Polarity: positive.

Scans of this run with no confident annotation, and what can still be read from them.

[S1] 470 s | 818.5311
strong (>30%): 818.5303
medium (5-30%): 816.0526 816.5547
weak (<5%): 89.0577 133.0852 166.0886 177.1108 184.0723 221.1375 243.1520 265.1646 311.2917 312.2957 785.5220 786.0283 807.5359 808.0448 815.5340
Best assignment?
Tentative composition C46H77NO9P+. This scan alone may not settle the call.

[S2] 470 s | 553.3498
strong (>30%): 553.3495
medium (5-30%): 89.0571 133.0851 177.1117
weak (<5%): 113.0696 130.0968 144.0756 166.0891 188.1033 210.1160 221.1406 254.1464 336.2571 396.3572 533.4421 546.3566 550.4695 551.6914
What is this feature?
Tentative composition C32H50NaO6+. This scan alone may not settle the call.

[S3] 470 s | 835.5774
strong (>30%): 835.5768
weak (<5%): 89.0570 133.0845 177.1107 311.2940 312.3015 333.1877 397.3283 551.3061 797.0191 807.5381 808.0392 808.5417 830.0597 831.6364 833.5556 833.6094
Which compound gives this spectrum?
Tentative composition C42H84NaO14+. This ion alone may not settle the call.

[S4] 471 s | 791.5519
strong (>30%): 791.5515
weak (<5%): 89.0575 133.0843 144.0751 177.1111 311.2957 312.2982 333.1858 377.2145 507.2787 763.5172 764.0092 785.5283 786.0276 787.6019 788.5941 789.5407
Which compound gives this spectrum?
Tentative composition C41H80N2O10P+. This scan alone may not settle the call.

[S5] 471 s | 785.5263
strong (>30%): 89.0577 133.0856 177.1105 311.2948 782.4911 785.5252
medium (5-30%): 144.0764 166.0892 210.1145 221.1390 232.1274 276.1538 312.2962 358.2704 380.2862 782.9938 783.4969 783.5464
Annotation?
Low-mass fragments fit 144.0764 C5H10N3O2+, 133.0856 C6H13O3+.

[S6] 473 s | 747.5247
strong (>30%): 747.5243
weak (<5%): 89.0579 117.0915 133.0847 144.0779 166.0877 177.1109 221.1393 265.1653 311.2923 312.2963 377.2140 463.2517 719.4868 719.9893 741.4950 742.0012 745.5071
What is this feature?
Tentative composition C38H76NaO12+. This scan alone may not settle the call.

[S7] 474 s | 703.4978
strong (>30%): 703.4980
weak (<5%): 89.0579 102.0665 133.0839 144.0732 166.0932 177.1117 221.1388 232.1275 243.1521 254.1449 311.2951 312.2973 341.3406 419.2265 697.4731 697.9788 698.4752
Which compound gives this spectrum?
Tentative composition C36H72NaO11+. This scan alone may not settle the call.

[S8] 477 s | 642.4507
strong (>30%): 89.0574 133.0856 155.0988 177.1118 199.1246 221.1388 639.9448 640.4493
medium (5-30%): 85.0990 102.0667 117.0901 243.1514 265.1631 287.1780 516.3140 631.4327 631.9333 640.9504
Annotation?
Low-mass fragments fit 133.0856 C6H13O3+.

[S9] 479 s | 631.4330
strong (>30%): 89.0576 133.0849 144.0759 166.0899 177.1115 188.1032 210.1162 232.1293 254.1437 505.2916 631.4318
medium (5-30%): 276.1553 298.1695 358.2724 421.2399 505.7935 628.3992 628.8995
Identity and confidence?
Low-mass fragments fit 144.0759 C5H10N3O2+.

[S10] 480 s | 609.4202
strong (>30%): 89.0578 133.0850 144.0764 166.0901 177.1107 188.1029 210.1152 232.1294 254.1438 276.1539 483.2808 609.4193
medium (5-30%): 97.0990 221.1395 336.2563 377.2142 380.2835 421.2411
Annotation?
Low-mass fragments fit 144.0764 C5H10N3O2+.

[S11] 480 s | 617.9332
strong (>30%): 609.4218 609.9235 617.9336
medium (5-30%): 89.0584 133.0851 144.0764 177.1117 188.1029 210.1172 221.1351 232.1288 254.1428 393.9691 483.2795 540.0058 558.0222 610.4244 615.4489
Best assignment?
Likely inorganic or metal-containing ion. This scan alone may not settle the call.

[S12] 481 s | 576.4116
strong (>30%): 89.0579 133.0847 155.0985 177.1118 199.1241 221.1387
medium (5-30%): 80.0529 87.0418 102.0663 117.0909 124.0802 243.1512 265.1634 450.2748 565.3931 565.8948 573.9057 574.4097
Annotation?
Low-mass fragments fit 117.0909 C6H13O2+.

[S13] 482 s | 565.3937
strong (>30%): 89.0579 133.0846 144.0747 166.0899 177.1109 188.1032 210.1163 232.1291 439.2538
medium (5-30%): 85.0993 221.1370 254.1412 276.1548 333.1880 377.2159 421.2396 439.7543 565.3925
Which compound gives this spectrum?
No annotation.

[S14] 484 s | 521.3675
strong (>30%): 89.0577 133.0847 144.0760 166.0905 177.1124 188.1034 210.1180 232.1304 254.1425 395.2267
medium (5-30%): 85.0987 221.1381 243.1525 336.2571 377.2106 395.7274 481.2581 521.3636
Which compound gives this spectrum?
Low-mass fragments fit 144.0760 C5H10N3O2+.

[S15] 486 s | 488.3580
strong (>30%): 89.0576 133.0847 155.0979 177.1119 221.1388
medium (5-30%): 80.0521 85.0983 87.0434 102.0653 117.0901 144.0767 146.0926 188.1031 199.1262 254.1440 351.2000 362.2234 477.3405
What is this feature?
Low-mass fragments fit 144.0767 C5H10N3O2+, 102.0653 C3H8N3O+, 87.0434 C4H7O2+.

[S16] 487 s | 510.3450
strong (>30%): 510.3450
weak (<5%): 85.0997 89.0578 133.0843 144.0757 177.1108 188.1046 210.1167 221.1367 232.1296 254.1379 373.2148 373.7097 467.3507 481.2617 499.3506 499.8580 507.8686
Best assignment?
Tentative composition C25H54NO5P2+. This scan alone may not settle the call.

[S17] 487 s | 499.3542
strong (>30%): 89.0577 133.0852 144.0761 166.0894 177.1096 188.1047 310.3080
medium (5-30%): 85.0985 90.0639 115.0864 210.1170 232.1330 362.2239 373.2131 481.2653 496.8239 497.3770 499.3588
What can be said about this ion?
Low-mass fragments fit 144.0761 C5H10N3O2+, 115.0864 C5H11N2O+.

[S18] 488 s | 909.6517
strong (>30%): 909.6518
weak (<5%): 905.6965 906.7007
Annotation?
Tentative composition C46H94NaO15+. This ion alone may not settle the call.

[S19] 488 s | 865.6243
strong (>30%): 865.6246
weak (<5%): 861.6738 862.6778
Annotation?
Tentative composition C44H90NaO14+. This ion alone may not settle the call.

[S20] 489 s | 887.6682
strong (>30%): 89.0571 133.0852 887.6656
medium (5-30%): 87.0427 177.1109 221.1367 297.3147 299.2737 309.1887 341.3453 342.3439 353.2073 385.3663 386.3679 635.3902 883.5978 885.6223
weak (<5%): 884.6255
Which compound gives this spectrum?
Tentative composition C46H95O15+. This ion alone may not settle the call.

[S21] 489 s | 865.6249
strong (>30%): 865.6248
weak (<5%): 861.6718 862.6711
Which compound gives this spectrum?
Tentative composition C44H90NaO14+. This ion alone may not settle the call.

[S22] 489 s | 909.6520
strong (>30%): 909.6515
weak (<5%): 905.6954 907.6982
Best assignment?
Tentative composition C46H94NaO15+. This ion alone may not settle the call.

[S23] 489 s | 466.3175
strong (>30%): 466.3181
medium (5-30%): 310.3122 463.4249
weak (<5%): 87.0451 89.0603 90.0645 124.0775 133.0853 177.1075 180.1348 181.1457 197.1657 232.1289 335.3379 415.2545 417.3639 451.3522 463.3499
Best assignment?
Tentative composition C26H44NO6+. The call may need more than this one scan.

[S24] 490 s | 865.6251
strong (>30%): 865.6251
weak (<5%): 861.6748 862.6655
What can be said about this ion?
Tentative composition C44H90NaO14+. This ion alone may not settle the call.

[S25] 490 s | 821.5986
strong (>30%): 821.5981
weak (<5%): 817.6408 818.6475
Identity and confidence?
Tentative composition C42H86NaO13+. This ion alone may not settle the call.
